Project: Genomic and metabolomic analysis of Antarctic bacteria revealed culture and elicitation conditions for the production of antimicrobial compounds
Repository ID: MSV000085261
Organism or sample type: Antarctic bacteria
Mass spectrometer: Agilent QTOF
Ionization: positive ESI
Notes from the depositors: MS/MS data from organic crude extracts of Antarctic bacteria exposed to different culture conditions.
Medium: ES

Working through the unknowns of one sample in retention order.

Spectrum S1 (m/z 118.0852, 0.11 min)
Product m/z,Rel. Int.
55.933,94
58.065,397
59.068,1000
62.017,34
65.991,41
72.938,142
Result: The ion is C5H12NO2+. Some main peaks are unassigned, so the spectrum may be mixed.

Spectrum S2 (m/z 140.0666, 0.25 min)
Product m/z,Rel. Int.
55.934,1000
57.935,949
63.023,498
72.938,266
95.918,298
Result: Ion formula probably C5H11NNaO2+. This ion alone may not settle the call. Some main peaks are unassigned, so the spectrum may be mixed.

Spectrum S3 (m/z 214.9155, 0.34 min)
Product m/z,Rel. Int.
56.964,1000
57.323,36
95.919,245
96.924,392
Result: Likely inorganic or metal-containing ion.

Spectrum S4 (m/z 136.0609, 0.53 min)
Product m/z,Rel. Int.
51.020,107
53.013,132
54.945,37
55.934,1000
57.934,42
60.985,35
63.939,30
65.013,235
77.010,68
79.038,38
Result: The ion is C5H6N5+. A better scan would help confirm this. Some main peaks are unassigned, so the spectrum may be mixed.

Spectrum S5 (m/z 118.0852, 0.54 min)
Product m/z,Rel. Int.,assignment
50.943,86,
55.934,273,
58.064,1000,C3H8N+ loss of C2H4O2
Result: The ion is C5H12NO2+.

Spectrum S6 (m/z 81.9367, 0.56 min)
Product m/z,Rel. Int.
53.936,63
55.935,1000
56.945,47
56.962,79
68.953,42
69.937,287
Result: Likely inorganic or metal-containing ion.

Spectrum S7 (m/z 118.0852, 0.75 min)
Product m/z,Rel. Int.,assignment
50.012,327,
51.021,86,C4H3+ loss of CH9NO2
53.940,82,
55.936,52,
56.933,107,
58.064,1000,C3H8N+ loss of C2H4O2
59.072,140,
62.018,63,
Result: The ion is C5H12NO2+. A better scan would help confirm this.

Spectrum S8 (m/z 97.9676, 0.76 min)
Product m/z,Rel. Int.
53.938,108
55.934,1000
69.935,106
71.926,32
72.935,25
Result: Likely inorganic or metal-containing ion.

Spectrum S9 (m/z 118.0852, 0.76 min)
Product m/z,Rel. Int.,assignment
55.934,256,
58.065,1000,C3H8N+ loss of C2H4O2
65.923,114,
Result: Ion formula probably C5H12NO2+.

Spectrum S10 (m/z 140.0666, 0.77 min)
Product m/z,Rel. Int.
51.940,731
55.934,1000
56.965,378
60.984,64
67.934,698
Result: Ion formula probably C5H11NNaO2+. This ion alone may not settle the call. Some main peaks are unassigned, so the spectrum may be mixed.

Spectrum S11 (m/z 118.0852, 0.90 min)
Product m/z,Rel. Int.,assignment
51.195,49,
55.934,302,
57.059,132,
58.064,1000,C3H8N+ loss of C2H4O2
58.314,67,
Result: The ion is C5H12NO2+.

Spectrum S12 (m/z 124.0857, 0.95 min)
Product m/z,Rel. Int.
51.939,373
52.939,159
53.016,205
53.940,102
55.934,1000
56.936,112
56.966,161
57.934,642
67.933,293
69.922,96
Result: Likely inorganic or metal-containing ion.

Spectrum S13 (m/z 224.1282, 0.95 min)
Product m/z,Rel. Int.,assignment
50.015,186,
51.022,1000,C4H3+ loss of C8H15NO3
55.933,134,
63.022,333,C5H3+ loss of C7H15NO3
65.038,458,C5H5+ loss of C7H13NO3
77.040,402,
91.053,615,C7H7+ loss of C5H11NO3
92.054,146,
96.916,209,
120.952,102,
Result: The ion is C12H18NO3+. A better scan would help confirm this.

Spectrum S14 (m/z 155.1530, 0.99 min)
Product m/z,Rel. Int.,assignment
51.024,958,C4H3+ loss of C5H16N2
53.037,436,C4H5+ loss of C5H14N2
55.054,481,C4H7+ loss of C5H12N2
57.044,524,C2H5N2+ loss of C7H14
62.013,460,
63.023,1000,C5H3+ loss of C4H16N2
77.039,514,C6H5+ loss of C3H14N2
91.052,467,
113.037,499,
115.051,406,
Result: The ion is C9H19N2+. A better scan would help confirm this.

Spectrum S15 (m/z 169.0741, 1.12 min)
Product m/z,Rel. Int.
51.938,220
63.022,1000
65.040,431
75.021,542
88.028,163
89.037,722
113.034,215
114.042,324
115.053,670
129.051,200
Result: The ion is C11H9N2+. A better scan would help confirm this. Some main peaks are unassigned, so the spectrum may be mixed.

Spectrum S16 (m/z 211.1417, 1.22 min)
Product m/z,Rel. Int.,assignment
51.021,176,
52.024,116,
56.939,76,
63.021,104,
65.039,122,C5H5+ loss of C6H14N2O2
70.064,1000,C4H8N+ loss of C7H11NO2
71.068,150,
77.039,230,C6H5+ loss of C5H14N2O2
80.046,172,
89.037,152,C7H5+ loss of C4H14N2O2
Result: Ion C11H19N2O2+, likely [M+H]+ of C11H18N2O2; structure open. A better scan would help confirm this.
Possible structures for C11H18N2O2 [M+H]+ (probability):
- Cyclo(proline-leucine), CC(C)CC1NC(=O)C2CCCN2C1=O, p=0.47
- not listed, p=0.53

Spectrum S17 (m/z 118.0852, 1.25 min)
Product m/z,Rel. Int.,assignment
56.048,1000,C3H6N+ loss of C2H6O2
58.063,89,C3H8N+ loss of C2H4O2
61.263,53,
62.015,350,
Result: The ion is C5H12NO2+.

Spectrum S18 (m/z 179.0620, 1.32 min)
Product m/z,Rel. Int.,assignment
51.021,377,
52.032,463,
63.023,317,C5H3+ loss of C4H8N2S
65.037,1000,C5H5+ loss of C4H6N2S
68.979,601,C3HS+ loss of C6H10N2
69.986,883,
94.994,649,C5H3S+ loss of C4H8N2
96.000,559,
108.003,394,
109.010,360,C6H5S+ loss of C3H6N2
Result: Tentatively N,N-dimethyl-1,3-benzothiazol-2-amine, CN(C)c1nc2ccccc2s1 (C9H10N2S, [M+H]+).
Possible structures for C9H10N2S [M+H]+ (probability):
- N,N-dimethyl-1,3-benzothiazol-2-amine, CN(C)c1nc2ccccc2s1, p=0.60
- not listed, p=0.40

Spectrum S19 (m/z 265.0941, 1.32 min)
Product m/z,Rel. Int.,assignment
77.036,285,
91.052,306,
115.052,471,
140.049,1000,C10H6N+ loss of C6H7NO2
151.054,432,C12H7+ loss of C4H6N2O2
152.059,333,
178.065,569,C13H8N+ loss of C3H5NO2
204.069,277,
205.074,889,C14H9N2+ loss of C2H4O2
218.082,350,
Result: Ion C16H13N2O2+, likely [M+H]+ of C16H12N2O2; structure open. A better scan would help confirm this.
Possible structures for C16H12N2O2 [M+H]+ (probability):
- Perlolyrine, OCc1ccc(-c2nccc3c2[nH]c2ccccc23)o1, p=0.35
- OCc1ccc(-c2nccc3[nH]c4ccccc4c23)o1, p=0.06
- not listed, p=0.59

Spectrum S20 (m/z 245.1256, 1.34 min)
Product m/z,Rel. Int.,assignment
50.013,144,
63.022,141,C5H3+ loss of C9H14N2O2
67.053,87,C5H7+ loss of C9H10N2O2
68.045,111,
70.064,1000,C4H8N+ loss of C10H9NO2
77.037,160,C6H5+ loss of C8H12N2O2
81.957,96,
91.057,98,
140.048,115,C10H6N+ loss of C4H11NO2
190.062,160,
Result: Ion C14H17N2O2+, likely [M+H]+ of C14H16N2O2; structure open. A better scan would help confirm this.

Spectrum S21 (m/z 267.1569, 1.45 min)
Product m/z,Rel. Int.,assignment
53.037,573,C4H5+
55.017,385,C3H3O+
55.054,697,C4H7+
59.046,441,
77.038,646,C6H5+ loss of C9H18O4
79.053,348,C6H7+ loss of C9H16O4
91.054,1000,C7H7+ loss of C8H16O4
140.044,320,
154.059,767,
180.073,477,
Result: Ion formula probably C15H23O4+.

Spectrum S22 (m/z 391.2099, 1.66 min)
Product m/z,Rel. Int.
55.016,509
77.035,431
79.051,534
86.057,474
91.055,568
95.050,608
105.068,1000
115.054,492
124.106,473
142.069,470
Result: Ion formula probably C22H31O6+.

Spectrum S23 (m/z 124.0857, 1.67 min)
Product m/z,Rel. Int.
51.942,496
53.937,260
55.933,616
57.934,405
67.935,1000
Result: Likely inorganic or metal-containing ion. A better scan would help confirm this.

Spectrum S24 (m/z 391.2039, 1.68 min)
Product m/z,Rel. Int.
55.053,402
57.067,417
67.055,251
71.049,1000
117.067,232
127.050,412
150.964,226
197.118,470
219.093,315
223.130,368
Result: By mass alone: 67.055 C5H7+, 55.053 C4H7+.

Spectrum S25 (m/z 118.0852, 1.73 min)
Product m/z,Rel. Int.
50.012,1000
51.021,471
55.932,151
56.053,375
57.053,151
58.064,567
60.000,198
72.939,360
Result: The ion is C5H12NO2+. A better scan would help confirm this. Some main peaks are unassigned, so the spectrum may be mixed.

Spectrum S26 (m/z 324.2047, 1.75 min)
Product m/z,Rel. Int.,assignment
55.054,285,C4H7+
77.037,455,C6H5+
79.053,270,C6H7+
80.047,335,
115.052,239,
121.038,1000,C6H5N2O+
134.071,416,C7H8N3+ loss of C13H18O
181.071,297,
182.084,322,
196.084,262,
Result: Ion C20H26N3O+, likely [M+H]+ of C20H25N3O; structure open. A better scan would help confirm this.

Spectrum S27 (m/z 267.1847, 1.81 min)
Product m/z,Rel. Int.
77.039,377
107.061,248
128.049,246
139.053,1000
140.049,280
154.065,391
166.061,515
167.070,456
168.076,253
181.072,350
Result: Likely calcium adduct ion: CaC14H29NO+.

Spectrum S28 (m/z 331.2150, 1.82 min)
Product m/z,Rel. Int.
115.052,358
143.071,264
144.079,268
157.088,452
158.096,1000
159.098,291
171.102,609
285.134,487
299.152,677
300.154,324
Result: Tentatively CN1C(=CC2=[N+](C)c3ccccc3C2(C)C)C(C)(C)c2ccccc21 (C23H27N2, [M]+). Some main peaks are unassigned, so the spectrum may be mixed.

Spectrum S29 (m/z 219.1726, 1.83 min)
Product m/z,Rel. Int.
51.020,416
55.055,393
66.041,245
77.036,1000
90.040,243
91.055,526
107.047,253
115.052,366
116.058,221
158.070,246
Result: The ion is C15H23O+. A better scan would help confirm this. Some main peaks are unassigned, so the spectrum may be mixed.

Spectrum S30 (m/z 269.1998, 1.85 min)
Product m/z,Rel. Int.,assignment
53.038,156,C4H5+
66.045,180,
77.038,155,C6H5+ phenyl
80.048,960,C5H6N+ loss of C13H19N
91.041,112,
93.055,232,
107.060,1000,C6H7N2+ loss of C12H18
166.064,188,
167.070,142,
168.075,116,
Result: Likely 6PPD, CC(C)CC(C)Nc1ccc(Nc2ccccc2)cc1 (C18H24N2, [M+H]+).
Possible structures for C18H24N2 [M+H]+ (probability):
- 6PPD, CC(C)CC(C)Nc1ccc(Nc2ccccc2)cc1, p=0.88
- 4-N-hexan-2-yl-1-N-phenylbenzene-1,4-diamine, CCCCC(C)Nc1ccc(Nc2ccccc2)cc1, p=0.04
- not listed, p=0.08

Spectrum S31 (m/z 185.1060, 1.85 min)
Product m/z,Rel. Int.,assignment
51.022,390,C4H3+ loss of C8H10N2
53.037,833,C4H5+ loss of C8H8N2
65.039,684,C5H5+ loss of C7H8N2
66.044,517,
80.049,1000,C5H6N+ loss of C7H7N
81.054,314,
107.058,321,
113.038,302,C9H5+ loss of C3H8N2
139.050,385,
140.047,591,
Result: Ion C12H13N2+, likely [M+H]+ of C12H12N2; structure open. A better scan would help confirm this.
Possible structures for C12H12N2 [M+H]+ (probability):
- N-Phenyl-1,4-benzenediamine, Nc1ccc(Nc2ccccc2)cc1, p=0.20
- 2-N-phenylbenzene-1,2-diamine, Nc1ccccc1Nc1ccccc1, p=0.04
- not listed, p=0.76

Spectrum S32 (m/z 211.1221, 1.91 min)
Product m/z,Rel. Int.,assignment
51.022,1000,C4H3+ loss of C10H12N2
65.037,303,C5H5+ loss of C9H10N2
66.046,272,
77.037,862,C6H5+ loss of C8H10N2
91.053,623,C7H7+ loss of C7H8N2
102.031,221,
115.052,360,
139.056,183,
140.058,238,
167.070,558,
Result: Ion C14H15N2+, likely [M+H]+ of C14H14N2; structure open. A better scan would help confirm this.

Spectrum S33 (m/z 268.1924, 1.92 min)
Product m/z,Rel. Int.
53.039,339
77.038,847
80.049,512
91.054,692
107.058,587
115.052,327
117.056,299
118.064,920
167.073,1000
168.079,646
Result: By mass alone: 53.039 C4H5+.

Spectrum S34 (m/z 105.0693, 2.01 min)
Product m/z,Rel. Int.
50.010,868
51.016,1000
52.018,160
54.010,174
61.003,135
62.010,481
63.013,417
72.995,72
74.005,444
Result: The ion is C8H9+. Some main peaks are unassigned, so the spectrum may be mixed.
